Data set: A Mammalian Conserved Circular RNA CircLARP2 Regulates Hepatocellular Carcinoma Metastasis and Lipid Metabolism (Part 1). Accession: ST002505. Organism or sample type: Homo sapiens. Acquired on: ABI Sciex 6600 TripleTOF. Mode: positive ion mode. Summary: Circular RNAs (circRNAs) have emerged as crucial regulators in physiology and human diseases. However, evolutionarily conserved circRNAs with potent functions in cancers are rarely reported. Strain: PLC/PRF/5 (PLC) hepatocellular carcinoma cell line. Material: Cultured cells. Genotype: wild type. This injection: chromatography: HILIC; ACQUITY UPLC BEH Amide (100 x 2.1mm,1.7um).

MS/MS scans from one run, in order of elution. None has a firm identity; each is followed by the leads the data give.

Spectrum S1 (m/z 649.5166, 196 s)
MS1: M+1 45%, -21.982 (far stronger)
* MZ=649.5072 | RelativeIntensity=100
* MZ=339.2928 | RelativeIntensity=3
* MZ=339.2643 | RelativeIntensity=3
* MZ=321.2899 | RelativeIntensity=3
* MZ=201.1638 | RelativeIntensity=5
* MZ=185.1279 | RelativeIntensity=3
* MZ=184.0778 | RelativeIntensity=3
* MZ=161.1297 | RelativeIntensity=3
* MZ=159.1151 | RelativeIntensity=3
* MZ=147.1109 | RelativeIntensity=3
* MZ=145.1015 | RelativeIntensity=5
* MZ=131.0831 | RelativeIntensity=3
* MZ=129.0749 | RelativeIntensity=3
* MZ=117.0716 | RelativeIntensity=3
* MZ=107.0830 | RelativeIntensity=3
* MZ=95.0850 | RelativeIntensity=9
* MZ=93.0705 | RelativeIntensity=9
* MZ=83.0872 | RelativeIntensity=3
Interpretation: By mass alone: 145.1015 C11H13+, 93.0705 C7H9+.

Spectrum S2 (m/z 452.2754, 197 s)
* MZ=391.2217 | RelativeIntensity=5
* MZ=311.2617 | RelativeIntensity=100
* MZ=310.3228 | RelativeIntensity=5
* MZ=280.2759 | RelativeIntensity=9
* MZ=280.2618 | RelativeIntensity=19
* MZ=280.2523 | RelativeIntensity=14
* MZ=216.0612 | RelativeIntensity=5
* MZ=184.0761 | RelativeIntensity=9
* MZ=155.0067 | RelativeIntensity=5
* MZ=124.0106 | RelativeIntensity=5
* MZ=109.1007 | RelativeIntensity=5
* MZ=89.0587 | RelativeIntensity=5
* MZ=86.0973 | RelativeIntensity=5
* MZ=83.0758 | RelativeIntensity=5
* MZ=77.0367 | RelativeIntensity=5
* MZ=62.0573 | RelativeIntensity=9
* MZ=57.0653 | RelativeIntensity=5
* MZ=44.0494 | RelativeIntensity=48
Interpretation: Main product ions: 280.2618 C18H34NO+, 184.0761 C12H10NO+, 86.0973 C5H12N+, 44.0494 C2H6N+. Ion formula C21H43NO7P+; adduct and structure open. Much of the strong signal is not assigned to this ion.

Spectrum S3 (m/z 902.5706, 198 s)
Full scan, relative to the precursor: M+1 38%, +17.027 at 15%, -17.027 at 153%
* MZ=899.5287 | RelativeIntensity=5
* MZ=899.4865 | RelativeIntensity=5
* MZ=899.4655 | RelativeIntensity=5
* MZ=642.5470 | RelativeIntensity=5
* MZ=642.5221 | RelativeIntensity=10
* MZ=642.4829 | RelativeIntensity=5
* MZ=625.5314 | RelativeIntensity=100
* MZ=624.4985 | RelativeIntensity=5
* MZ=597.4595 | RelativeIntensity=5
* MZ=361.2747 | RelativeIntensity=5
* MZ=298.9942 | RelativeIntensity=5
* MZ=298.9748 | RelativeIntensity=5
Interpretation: A weak lead: PI 38:5, C47H81O13P, [M+NH4]+. This scan alone may not settle the call. (p = 0.67)

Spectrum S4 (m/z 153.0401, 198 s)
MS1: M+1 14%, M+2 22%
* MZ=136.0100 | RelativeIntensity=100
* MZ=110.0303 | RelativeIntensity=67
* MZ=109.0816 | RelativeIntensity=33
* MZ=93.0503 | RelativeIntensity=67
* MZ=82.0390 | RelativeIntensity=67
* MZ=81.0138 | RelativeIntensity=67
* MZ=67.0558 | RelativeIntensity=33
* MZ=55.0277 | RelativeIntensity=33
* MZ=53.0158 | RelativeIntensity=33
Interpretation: Fragments: 82.0390 C3H4N3+, 55.0277 C2H3N2+. C5H5N4O2+; most likely C5H4N4O2 as [M+H]+. No structure assigned. Much of the strong signal is not assigned to this ion.

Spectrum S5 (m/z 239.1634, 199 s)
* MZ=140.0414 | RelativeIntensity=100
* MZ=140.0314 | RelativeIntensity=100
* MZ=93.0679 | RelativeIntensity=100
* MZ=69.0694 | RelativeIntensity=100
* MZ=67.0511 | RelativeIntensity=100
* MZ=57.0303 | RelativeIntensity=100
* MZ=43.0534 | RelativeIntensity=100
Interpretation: Main product ions: 69.0694 C5H9+, 43.0534 C3H7+. Best ion formula, uncertain: C14H23O3+. Much of the strong signal is not assigned to this ion.

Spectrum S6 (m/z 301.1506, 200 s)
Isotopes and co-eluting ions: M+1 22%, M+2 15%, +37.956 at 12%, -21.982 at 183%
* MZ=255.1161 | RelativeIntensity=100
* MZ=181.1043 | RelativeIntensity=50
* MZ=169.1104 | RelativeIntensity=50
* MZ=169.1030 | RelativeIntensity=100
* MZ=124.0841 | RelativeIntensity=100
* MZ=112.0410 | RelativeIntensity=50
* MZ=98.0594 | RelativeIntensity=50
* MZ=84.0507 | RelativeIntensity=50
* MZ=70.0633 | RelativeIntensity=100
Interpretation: Ion formula C15H22N2NaO3+; adduct and structure open. This ion alone may not settle the call.

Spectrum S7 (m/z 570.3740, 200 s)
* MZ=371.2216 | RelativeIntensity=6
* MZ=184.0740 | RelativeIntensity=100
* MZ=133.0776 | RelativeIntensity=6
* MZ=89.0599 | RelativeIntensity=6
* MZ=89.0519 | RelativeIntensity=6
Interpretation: By mass alone: 89.0599 C4H9O2+. Ranked ion formulas (unconfirmed): C27H57NO9P+ (100% of fragment height).

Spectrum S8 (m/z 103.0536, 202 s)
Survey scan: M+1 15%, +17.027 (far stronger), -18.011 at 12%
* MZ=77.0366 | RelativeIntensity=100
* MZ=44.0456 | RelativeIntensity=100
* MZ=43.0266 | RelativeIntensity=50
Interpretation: Best ion formula, uncertain: C8H7+. May be an in-source fragment. Much of the strong signal is not assigned to this ion.

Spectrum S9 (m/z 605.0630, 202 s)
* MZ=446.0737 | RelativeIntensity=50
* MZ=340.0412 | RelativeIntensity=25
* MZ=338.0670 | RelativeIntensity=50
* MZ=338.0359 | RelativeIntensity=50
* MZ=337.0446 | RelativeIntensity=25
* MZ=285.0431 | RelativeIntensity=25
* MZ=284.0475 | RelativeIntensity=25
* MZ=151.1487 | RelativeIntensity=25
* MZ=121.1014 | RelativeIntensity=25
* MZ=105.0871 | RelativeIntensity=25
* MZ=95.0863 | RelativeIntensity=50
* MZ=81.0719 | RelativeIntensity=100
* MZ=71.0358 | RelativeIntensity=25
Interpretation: By mass alone: 151.1487 C11H19+, 121.1014 C9H13+, 95.0863 C7H11+. The spectrum may be mixed.

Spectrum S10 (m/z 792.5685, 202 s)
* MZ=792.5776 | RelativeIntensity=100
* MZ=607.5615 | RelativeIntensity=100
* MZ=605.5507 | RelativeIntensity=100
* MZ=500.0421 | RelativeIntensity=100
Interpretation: Best ion formula, uncertain: C42H83NO10P+. (p = 0.52) The spectrum may be mixed.

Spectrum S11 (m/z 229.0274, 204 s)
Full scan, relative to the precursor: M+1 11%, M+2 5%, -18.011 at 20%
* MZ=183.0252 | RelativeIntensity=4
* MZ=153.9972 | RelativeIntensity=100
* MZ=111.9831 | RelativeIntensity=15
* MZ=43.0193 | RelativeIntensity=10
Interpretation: Precursor loses C2H5NO2 to 153.9972. Ion formula C8H9N2O4S+; adduct and structure open. This scan alone may not settle the call.

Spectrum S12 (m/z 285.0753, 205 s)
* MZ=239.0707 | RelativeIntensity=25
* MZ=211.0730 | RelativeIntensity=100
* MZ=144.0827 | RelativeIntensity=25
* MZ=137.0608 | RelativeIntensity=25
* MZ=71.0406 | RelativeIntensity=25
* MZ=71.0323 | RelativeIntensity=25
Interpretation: Peaks explained: 239.0707 C15H11O3+, 137.0608 C8H9O2+. Best ion formula, uncertain: C16H13O5+. Much of the strong signal is not assigned to this ion. The spectrum may be mixed.

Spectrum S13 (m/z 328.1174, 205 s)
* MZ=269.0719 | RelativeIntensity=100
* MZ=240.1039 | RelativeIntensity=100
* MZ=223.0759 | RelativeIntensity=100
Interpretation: Best ion formula, uncertain: C18H18NO5+. The spectrum may be mixed.

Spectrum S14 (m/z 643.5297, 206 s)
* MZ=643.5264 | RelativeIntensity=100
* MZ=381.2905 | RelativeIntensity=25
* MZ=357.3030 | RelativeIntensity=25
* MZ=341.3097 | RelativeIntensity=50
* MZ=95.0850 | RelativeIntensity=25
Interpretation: Best ion formula, uncertain: C41H71O5+. This ion alone may not settle the call. The spectrum may be mixed.

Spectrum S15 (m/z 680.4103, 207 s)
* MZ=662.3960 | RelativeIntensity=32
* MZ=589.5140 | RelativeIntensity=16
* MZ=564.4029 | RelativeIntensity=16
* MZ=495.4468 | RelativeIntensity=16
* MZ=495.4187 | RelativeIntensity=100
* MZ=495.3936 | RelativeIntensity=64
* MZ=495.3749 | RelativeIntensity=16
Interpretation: Ranked ion formulas (unconfirmed): C35H58N3O10+ (90% of fragment height). The spectrum may be mixed.

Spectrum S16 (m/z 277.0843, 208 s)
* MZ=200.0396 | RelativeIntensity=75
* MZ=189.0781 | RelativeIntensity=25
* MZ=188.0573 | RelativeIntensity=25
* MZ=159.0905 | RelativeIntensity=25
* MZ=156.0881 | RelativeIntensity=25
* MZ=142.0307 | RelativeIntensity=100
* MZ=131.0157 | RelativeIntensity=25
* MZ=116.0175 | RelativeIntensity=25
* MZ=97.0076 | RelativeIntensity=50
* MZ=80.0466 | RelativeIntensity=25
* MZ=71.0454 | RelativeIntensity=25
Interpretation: No confident match or formula.

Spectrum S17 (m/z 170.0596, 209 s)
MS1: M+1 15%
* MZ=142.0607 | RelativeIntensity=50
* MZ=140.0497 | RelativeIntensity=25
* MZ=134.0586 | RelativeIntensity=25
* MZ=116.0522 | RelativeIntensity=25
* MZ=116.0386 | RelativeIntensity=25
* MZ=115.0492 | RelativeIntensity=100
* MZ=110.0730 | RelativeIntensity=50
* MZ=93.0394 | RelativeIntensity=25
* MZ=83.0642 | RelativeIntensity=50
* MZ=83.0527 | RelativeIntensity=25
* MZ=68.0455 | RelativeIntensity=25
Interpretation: Precursor loses CH2O to 140.0497.

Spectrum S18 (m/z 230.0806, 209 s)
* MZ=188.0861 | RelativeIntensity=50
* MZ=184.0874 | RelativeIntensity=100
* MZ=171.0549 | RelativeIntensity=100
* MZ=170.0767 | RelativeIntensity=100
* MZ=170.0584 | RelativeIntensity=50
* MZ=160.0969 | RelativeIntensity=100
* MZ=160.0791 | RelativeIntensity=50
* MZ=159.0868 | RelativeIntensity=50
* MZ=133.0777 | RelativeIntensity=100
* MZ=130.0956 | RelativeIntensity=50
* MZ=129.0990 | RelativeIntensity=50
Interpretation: Precursor loses C2H4O2 to 170.0584. Ion formula C13H12NO3+; adduct and structure open. This ion alone may not settle the call. Much of the strong signal is not assigned to this ion.

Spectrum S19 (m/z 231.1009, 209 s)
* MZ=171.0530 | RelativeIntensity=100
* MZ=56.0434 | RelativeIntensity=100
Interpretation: Best ion formula, uncertain: C14H15O3+. May be an in-source fragment. Much of the strong signal is not assigned to this ion.

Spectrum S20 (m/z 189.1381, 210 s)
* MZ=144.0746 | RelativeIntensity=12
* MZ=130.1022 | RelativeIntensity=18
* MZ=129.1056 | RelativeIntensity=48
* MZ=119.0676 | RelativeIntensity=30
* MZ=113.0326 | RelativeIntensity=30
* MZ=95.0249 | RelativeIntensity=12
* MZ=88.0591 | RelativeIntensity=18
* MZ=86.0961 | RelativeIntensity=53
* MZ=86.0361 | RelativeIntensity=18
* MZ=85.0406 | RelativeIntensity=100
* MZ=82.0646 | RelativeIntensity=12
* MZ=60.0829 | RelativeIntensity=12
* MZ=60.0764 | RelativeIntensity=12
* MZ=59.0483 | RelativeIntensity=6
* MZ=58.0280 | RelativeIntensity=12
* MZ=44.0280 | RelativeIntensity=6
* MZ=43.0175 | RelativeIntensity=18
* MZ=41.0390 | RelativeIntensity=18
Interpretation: By mass alone: 41.0390 C3H5+. The spectrum may be mixed.

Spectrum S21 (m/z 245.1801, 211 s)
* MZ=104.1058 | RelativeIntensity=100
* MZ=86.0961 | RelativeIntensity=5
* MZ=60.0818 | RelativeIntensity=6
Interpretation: By mass alone: 60.0818 C3H10N+.

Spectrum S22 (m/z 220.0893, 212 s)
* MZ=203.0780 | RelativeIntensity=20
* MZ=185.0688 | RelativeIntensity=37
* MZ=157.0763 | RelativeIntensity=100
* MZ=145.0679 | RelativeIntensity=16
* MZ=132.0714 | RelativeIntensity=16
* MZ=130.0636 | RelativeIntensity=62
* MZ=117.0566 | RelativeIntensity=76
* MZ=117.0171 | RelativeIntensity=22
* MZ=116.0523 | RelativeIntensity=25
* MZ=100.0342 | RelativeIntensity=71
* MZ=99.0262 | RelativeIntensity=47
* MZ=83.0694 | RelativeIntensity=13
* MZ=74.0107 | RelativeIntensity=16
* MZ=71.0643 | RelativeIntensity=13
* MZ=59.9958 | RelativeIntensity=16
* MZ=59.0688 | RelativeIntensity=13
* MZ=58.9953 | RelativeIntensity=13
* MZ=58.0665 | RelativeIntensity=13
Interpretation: Ranked ion formulas (unconfirmed): C11H14N3S+ (64% of fragment height). If right, neutral C11H13N3S, [M+H]+. If C11H14N3S+: main product ions: 157.0763 C10H9N2+, 130.0636 C9H8N+, 116.0523 C5H10NS+, 99.0262 C5H7S+.

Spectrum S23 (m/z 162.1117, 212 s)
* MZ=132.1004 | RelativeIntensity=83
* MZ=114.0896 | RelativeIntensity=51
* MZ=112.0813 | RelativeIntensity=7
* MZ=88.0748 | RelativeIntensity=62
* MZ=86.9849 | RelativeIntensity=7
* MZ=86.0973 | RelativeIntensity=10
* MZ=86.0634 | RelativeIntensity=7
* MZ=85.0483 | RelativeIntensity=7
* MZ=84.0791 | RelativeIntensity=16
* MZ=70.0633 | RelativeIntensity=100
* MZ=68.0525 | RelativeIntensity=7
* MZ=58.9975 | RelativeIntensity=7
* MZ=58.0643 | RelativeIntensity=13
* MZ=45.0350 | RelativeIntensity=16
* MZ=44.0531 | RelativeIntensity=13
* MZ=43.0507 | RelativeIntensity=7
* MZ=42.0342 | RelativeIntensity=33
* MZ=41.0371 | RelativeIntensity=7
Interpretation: Precursor loses CH2O to 132.1004. Main product ions: 132.1004 C6H14NO2+, 88.0748 C4H10NO+, 42.0342 C2H4N+. Ion formula C7H16NO3+; adduct and structure open.

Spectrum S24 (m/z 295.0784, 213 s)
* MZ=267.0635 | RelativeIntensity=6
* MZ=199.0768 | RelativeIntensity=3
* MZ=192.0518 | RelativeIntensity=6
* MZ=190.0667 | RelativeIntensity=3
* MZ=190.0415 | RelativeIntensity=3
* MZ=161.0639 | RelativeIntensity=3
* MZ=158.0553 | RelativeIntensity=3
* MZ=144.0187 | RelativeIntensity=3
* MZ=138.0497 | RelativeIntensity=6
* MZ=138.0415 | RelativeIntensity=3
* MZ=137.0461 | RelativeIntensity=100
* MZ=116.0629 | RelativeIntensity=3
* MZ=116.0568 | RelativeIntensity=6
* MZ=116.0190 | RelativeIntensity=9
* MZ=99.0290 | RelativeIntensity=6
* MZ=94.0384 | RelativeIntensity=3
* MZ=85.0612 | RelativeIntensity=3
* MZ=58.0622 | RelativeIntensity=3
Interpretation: Unknown.

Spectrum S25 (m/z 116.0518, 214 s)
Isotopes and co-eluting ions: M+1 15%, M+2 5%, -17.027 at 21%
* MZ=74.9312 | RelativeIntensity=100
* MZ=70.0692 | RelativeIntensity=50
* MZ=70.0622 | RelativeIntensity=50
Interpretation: Best ion formula, uncertain: C5H10NS+. This scan alone may not settle the call. Much of the strong signal is not assigned to this ion.
